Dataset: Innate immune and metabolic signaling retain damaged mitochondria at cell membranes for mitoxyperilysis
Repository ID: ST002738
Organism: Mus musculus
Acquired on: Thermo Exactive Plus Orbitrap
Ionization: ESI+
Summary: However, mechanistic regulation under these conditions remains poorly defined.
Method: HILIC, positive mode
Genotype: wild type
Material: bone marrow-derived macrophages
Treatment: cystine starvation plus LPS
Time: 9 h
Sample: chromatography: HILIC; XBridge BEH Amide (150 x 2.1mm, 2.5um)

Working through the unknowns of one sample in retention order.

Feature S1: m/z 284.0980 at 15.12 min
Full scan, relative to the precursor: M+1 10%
(152.057 | 999) "C5H6N5O+"
Best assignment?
Tentatively Guanosine, Nc1nc2c(ncn2C2OC(CO)C(O)C2O)c(=O)[nH]1 or a related isomer (C10H13N5O5, [M+H]+). Class: Purine nucleosides.
Structure candidates for C10H13N5O5 [M+H]+, most likely first: Guanosine, Nc1nc2c(ncn2C2OC(CO)C(O)C2O)c(=O)[nH]1: 0.21; something else: 0.79

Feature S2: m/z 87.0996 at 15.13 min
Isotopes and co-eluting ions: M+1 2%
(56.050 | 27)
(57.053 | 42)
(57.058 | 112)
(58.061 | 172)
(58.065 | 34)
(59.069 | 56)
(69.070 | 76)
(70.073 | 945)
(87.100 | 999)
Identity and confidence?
The ion is C5H12N+. What was isolated is the M+1 isotope of that ion.

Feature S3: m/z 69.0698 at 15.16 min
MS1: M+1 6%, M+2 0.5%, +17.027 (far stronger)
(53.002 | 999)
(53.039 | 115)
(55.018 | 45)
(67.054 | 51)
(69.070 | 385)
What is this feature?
Tentative composition C5H9+. Some main peaks are unassigned, so the spectrum may be mixed.

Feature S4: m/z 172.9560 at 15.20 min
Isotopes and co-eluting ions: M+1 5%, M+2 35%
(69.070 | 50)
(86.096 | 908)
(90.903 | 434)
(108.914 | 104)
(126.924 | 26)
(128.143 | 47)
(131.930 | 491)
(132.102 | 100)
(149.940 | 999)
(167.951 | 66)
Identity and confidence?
Likely inorganic or metal-containing ion.

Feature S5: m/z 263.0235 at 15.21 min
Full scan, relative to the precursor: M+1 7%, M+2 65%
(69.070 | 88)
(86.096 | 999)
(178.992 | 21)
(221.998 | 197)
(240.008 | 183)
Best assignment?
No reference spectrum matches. No confident formula. Small ions: 69.070 C5H9+.

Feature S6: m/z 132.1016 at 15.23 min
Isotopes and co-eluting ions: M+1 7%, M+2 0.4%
(69.070 | 83) "C5H9+ (loss of CH5NO2)"
(86.096 | 999) "C5H12N+ (loss of CH2O2)"
(132.102 | 25) "C6H14NO2+ (precursor)"
Annotation?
Tentatively Isoleucine, CCC(C)C(N)C(=O)O or a related isomer (C6H13NO2, [M+H]+). Class: Carboxylic acids and derivatives.
Structure candidates for C6H13NO2 [M+H]+, most likely first: Isoleucine, CCC(C)C(N)C(=O)O: 0.53; Leucine, CC(C)CC(N)C(=O)O: 0.09; Norleucine, CCCCC(N)C(=O)O: 0.03; something else: 0.35

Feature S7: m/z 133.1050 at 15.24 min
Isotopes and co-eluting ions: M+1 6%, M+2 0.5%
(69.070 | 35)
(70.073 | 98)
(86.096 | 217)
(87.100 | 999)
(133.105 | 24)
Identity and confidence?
The ion is C6H14NO2+. What was isolated is the M+1 isotope of that ion.

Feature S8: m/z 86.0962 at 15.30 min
(54.836 | 140)
(56.575 | 127)
(67.842 | 150)
(69.070 | 845) "C5H9+ (loss of NH3)"
(69.498 | 147)
(74.064 | 138)
(86.096 | 999) "C5H12N+ (precursor)"
What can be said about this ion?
The ion is C5H12N+. A better scan would help confirm this.

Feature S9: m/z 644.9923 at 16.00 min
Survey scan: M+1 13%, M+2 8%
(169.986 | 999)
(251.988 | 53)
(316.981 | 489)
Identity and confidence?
Likely inorganic or metal-containing ion.

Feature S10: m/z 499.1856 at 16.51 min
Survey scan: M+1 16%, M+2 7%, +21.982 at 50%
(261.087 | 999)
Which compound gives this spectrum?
Best structure, with high confidence: 4-(2-Hydroxyethyl)-1-piperazineethanesulfonic acid, O=S(=O)(O)CCN1CCN(CCO)CC1 (C8H18N2O4S, [2M+Na]+). Class: Diazinanes. This ion alone may not settle the call.

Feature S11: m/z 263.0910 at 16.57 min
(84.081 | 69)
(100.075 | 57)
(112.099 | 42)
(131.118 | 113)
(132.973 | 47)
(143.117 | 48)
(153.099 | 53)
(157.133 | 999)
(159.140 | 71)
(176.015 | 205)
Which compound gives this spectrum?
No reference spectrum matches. No confident formula. Small ions: 131.118 C6H15N2O+, 100.075 C5H10NO+, 84.081 C5H10N+. The spectrum may be mixed.

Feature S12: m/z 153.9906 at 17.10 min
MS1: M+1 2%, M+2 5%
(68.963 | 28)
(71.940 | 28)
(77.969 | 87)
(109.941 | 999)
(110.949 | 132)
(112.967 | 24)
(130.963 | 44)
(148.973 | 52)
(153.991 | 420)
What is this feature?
Likely inorganic or metal-containing ion.

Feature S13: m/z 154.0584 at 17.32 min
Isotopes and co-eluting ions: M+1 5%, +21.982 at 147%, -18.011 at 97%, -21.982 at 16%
(136.048 | 999) "C4H7N3NaO+ (loss of H2O)"
(154.059 | 34) "C4H9N3NaO2+ (precursor)"
Annotation?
Likely Creatine, CN(CC(=O)O)C(=N)N (C4H9N3O2, [M+Na]+). Class: Carboxylic acids and derivatives.
Structure candidates for C4H9N3O2 [M+Na]+, most likely first: Creatine, CN(CC(=O)O)C(=N)N: 0.74; something else: 0.26

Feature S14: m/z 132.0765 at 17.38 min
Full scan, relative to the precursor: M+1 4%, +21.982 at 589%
(87.055 | 35)
(90.055 | 999) "C3H8NO2+ (loss of CH2N2)"
(114.066 | 33)
(115.050 | 21)
(132.077 | 726) "C4H10N3O2+ (precursor)"
What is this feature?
Likely Creatine, CN(CC(=O)O)C(=N)N (C4H9N3O2, [M+H]+). Class: Carboxylic acids and derivatives.
Structure candidates for C4H9N3O2 [M+H]+, most likely first: Creatine, CN(CC(=O)O)C(=N)N: 0.86; something else: 0.14

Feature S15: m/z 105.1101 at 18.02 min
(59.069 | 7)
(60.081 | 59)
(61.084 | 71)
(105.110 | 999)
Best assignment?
The ion is C5H14NO+. What was isolated is the M+1 isotope of that ion. The spectrum may be mixed.

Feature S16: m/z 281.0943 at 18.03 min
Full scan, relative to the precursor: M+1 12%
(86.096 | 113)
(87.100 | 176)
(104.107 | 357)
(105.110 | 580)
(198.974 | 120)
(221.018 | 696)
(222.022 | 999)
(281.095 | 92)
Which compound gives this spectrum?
The ion is C8H20NNaO6P+. What was isolated is the M+1 isotope of that ion.

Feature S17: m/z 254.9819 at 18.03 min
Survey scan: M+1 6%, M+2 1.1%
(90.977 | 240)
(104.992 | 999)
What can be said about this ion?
Probably not a sample metabolite as such: salt cluster ion, C5H7O6Na4+.

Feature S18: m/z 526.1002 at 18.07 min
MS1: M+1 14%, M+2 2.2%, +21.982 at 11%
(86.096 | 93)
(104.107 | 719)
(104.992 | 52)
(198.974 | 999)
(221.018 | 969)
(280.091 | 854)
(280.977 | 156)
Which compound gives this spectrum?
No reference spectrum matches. No confident formula. Small ions: 104.107 C5H14NO+, 86.096 C5H12N+. Commonly read as 104.107 (choline), though other structures fit.

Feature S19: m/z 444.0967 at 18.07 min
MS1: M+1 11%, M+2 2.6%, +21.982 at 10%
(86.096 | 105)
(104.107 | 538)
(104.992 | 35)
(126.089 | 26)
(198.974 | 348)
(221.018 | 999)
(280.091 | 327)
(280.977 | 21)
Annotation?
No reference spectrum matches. No confident formula. Small ions: 104.107 C5H14NO+, 86.096 C5H12N+. Commonly read as 104.107 (choline), though other structures fit.

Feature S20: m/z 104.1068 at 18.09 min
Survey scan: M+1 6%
(58.065 | 16) "C3H8N+ (loss of C2H6O)"
(60.081 | 148) "C3H10N+ (loss of C2H4O)"
(104.107 | 999) "C5H14NO+ (precursor)"
Best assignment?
The ion is C5H14NO+. Class: Organonitrogen compounds. May be an in-source fragment.

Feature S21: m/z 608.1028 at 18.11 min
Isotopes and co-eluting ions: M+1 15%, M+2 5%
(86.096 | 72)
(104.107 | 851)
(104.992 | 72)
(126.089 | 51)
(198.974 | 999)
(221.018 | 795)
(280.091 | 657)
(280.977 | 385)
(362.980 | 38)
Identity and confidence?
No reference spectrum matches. No confident formula. Small ions: 104.107 C5H14NO+, 86.096 C5H12N+. Commonly read as 104.107 (choline), though other structures fit.

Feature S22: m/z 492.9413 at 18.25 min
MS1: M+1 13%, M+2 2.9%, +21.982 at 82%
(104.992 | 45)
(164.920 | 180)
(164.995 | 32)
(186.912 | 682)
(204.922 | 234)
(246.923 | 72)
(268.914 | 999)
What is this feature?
Likely inorganic or metal-containing ion.

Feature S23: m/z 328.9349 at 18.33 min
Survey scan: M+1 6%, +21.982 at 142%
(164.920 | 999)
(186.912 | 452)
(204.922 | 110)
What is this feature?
Likely inorganic or metal-containing ion.

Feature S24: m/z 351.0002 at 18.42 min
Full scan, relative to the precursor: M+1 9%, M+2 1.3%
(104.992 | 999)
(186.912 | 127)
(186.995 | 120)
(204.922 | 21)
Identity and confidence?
Probably not a sample metabolite as such: salt cluster ion, C8H12O8Na5+.

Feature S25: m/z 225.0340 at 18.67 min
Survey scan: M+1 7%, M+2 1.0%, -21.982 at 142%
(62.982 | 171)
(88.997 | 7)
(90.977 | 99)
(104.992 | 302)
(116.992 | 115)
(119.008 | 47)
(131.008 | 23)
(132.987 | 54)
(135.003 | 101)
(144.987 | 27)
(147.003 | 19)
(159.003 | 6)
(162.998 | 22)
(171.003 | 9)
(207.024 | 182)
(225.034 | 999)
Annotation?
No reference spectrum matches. No confident formula. Neutral losses: H2O to 207.024, C6H10O5 to 62.982.
